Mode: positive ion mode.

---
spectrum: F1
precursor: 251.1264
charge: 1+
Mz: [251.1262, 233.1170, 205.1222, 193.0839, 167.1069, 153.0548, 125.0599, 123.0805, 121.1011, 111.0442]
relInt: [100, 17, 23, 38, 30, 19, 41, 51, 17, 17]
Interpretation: Mass differences fit H2O to 233.1170, CH2O2 to 205.1222. Fragments with one fitting formula: 121.1011 C9H13+.

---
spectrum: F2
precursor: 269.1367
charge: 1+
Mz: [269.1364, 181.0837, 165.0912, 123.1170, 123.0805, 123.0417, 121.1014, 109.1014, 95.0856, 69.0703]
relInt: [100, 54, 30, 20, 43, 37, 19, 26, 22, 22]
assignment: ["C12H22NaO5+ (precursor)", "C8H14NaO3+ loss of C4H8O2", "C10H13O2+ loss of C2H9NaO3", "C9H15+ loss of C3H7NaO5", "C8H11O+ loss of C4H11NaO4", "C5H8NaO2+ loss of C7H14O3", "C9H13+ loss of C3H9NaO5", "C8H13+ loss of C4H9NaO5", "C7H11+ loss of C5H11NaO5", "C5H9+"]
Interpretation: Ion formula probably C12H22NaO5+. This spectrum alone may not be enough to confirm it.

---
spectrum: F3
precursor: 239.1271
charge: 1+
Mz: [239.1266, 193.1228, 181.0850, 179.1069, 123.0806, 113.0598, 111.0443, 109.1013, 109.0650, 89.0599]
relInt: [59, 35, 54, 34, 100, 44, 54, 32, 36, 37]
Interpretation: Mass differences fit CH2O2 to 193.1228, C2H4O2 to 179.1069. Fragments with one fitting formula: 111.0443 C6H7O2+, 109.1013 C8H13+, 89.0599 C4H9O2+. Often a marker: 89.0599 (polyethylene glycol unit); isomers are possible.

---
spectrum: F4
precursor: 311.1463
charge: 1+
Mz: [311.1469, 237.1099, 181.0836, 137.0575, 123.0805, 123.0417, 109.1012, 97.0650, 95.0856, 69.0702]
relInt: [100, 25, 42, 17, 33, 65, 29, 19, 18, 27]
assignment: ["C14H24NaO6+ (precursor)", "C11H18NaO4+ loss of C3H6O2", "C8H14NaO3+ loss of C6H10O3", "C6H10NaO2+ loss of C8H14O4", "C8H11O+ loss of C6H13NaO5", "C5H8NaO2+ loss of C9H16O4", "C8H13+", "C6H9O+", "C7H11+", "C5H9+"]
Interpretation: Ion formula probably C14H24NaO6+.

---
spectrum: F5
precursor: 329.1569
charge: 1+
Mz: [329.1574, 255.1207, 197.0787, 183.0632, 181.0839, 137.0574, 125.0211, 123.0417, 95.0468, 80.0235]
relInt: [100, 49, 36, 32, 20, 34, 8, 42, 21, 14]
assignment: ["C14H26NaO7+ (precursor)", "C11H20NaO5+ loss of C3H6O2", "C8H14NaO4+ loss of C6H12O3", "C7H12NaO4+ loss of C7H14O3", "C8H14NaO3+ loss of C6H12O4", "C6H10NaO2+ loss of C8H16O5", "C4H6NaO3+", "C5H8NaO2+", "C4H8NaO+", null]
Interpretation: C14H26NaO7+; most likely C14H26O7 as [M+Na]+. No structure assigned.

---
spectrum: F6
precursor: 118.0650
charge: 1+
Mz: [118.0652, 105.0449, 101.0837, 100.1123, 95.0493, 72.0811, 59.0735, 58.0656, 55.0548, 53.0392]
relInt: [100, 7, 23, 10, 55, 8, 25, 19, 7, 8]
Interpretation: Ion formula C8H8N+; adduct and structure open.

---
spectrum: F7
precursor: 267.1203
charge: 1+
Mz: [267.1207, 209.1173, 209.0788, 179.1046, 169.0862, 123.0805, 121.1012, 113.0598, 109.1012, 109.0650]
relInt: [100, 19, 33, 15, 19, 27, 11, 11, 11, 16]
assignment: ["C12H20NaO5+ (precursor)", "C12H17O3+ loss of H3NaO2", "C9H14NaO4+ loss of C3H6O", "C9H16NaO2+ loss of C3H4O3", "C9H13O3+ loss of C3H7NaO2", "C8H11O+ loss of C4H9NaO4", "C9H13+ loss of C3H7NaO5", "C6H9O2+ loss of C6H11NaO3", "C8H13+ loss of C4H7NaO5", "C7H9O+ loss of C5H11NaO4"]
Interpretation: C12H20NaO5+; most likely C12H20O5 as [M+Na]+. No structure assigned.

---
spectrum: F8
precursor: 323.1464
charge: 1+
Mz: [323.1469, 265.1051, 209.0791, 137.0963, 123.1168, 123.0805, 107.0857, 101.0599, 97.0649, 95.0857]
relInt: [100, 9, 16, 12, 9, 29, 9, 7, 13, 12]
assignment: ["C15H24NaO6+ (precursor)", "C12H18NaO5+ loss of C3H6O", "C9H14NaO4+ loss of C6H10O2", "C9H13O+ loss of C6H11NaO5", "C9H15+", "C8H11O+", "C8H11+", "C5H9O2+", "C6H9O+", "C7H11+"]
Interpretation: Ion formula probably C15H24NaO6+.

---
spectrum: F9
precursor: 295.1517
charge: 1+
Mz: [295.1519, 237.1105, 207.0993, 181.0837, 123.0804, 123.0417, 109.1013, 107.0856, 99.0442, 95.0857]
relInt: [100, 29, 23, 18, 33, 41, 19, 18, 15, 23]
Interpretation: Formula candidates: C14H22F3O3+, score 0.12; C14H24NaO5+, score 0.08. Fragments with one fitting formula: 109.1013 C8H13+, 107.0856 C8H11+, 95.0857 C7H11+.

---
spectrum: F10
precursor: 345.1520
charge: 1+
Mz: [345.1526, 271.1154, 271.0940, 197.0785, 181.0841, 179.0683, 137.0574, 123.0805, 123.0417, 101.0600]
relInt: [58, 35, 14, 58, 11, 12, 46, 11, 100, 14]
assignment: ["C14H26NaO8+ (precursor)", "C11H20NaO6+ loss of C3H6O2", null, "C8H14NaO4+ loss of C6H12O4", "C8H14NaO3+ loss of C6H12O5", "C8H12NaO3+ loss of C6H14O5", "C6H10NaO2+", "C8H11O+", "C5H8NaO2+", "C5H9O2+"]
Interpretation: C14H26NaO8+; most likely C14H26O8 as [M+Na]+. No structure assigned.

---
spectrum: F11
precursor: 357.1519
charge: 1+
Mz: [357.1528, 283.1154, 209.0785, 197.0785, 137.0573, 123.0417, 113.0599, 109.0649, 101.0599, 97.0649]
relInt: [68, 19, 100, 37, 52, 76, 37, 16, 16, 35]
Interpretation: Formula candidates: C15H26NaO8+, score 0.35. Fragments with one fitting formula: 101.0599 C5H9O2+.

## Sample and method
MS platform: Q Exactive
Preparation in this study: Chemical standards in plate wells, 5 uL injection, Q Exactive, positive mode data-dependent MS/MS with an Xcalibur instrument method.
Method: Q Exactive, positive mode
Material: chemical standard
Run type: standard
Study: MSMS-Chooser Methods - Q Exactive
Keywords: metabolomics, MSMS-Chooser, Chemical Standards
